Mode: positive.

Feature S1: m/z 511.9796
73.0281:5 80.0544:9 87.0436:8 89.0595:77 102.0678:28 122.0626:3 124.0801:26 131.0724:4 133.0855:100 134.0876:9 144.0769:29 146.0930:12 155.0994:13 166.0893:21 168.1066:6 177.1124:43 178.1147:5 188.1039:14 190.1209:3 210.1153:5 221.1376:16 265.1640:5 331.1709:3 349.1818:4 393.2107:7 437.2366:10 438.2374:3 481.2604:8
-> Low-mass fragments fit 89.0595 C4H9O2+, 87.0436 C4H7O2+, 73.0281 C3H5O2+. It comes off at 261 s.

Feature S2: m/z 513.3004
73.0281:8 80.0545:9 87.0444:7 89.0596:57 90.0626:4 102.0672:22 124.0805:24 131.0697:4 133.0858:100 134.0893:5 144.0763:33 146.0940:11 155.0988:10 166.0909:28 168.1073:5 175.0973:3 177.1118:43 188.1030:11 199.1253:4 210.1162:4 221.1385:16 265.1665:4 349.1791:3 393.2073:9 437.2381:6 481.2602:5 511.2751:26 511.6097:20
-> Low-mass fragments fit 144.0763 C5H10N3O2+, 133.0858 C6H13O3+, 89.0596 C4H9O2+, 87.0444 C4H7O2+, 73.0281 C3H5O2+. It comes off at 260 s.

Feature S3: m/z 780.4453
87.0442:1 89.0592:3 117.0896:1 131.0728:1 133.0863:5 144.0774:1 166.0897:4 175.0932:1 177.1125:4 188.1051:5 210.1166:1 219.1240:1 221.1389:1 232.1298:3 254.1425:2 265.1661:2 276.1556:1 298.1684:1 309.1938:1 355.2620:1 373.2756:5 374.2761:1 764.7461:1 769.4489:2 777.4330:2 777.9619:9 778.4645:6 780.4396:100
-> Low-mass fragments fit 133.0863 C6H13O3+, 89.0592 C4H9O2+, 87.0442 C4H7O2+. It comes off at 260 s.

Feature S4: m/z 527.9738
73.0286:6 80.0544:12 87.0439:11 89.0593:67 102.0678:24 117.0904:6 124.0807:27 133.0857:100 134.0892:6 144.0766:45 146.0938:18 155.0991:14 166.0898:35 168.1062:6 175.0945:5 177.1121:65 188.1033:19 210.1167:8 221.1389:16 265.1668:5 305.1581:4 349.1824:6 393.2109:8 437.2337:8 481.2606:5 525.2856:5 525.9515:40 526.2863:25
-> Low-mass fragments fit 144.0766 C5H10N3O2+, 133.0857 C6H13O3+, 89.0593 C4H9O2+, 87.0439 C4H7O2+, 73.0286 C3H5O2+. It comes off at 261 s.

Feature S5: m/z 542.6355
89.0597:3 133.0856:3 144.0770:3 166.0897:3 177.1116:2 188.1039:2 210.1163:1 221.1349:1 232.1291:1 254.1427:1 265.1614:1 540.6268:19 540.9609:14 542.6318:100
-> Low-mass fragments fit 133.0856 C6H13O3+, 89.0597 C4H9O2+. It comes off at 261 s.

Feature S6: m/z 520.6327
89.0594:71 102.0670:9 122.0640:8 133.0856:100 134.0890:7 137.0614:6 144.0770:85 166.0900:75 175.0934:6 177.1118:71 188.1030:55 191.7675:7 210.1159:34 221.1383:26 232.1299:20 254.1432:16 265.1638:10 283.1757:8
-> Low-mass fragments fit 133.0856 C6H13O3+, 89.0594 C4H9O2+. It comes off at 260 s.

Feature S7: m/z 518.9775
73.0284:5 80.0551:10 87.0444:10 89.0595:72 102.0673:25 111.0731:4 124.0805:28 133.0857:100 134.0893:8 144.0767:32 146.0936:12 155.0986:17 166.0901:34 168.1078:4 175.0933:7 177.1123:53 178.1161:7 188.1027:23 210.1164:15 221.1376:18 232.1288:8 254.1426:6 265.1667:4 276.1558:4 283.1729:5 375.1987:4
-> Low-mass fragments fit 144.0767 C5H10N3O2+, 133.0857 C6H13O3+, 89.0595 C4H9O2+, 87.0444 C4H7O2+. It comes off at 261 s.

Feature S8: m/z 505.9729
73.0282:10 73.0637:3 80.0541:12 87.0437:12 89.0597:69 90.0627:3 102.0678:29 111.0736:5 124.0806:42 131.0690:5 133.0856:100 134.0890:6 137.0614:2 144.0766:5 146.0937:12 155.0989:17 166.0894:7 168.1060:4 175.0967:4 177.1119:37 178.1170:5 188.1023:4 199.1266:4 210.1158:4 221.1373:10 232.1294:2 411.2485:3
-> Low-mass fragments fit 133.0856 C6H13O3+, 89.0597 C4H9O2+, 87.0437 C4H7O2+, 73.0282 C3H5O2+. It comes off at 260 s.

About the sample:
Organism: Homo sapiens
Acquired on: maXis
Study design: Untargeted metabolomics of human fecal samples from people with inflammatory bowel disease (Crohn's disease, ulcerative colitis) and healthy people, to relate metabolite profiles to disease group and severity. Runs include extraction blanks, no-injection blanks and standard mixes.
Preparation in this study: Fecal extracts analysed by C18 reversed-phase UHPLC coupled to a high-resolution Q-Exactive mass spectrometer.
Material: feces
Clinical group: Crohn's disease
Project: IBD Severity Part 2 Human Samples
Tags: Human, IBD, Fecal, Serum
